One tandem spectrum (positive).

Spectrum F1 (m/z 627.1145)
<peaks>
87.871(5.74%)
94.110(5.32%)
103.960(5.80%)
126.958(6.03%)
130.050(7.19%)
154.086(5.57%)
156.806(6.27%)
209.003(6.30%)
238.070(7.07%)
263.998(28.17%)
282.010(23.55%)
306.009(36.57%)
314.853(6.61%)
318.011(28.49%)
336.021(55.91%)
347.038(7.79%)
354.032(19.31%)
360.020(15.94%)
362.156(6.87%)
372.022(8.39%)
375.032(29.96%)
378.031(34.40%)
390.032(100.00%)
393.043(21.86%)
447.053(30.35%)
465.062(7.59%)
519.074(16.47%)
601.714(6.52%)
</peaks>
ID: Mass differences fit C6H12O6 to 447.053. By mass alone: 130.050 C5H8NO3+. Retention time: 162 s.

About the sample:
Source given for the study: cereal vinegar sediment (food)
Mass spectrometer: Q Exactive HF-X
Sample: extract: 80% methanol; material: cereal vinegar sediment; method: positive mode, HSS T3, Q Exactive HF-X
Project: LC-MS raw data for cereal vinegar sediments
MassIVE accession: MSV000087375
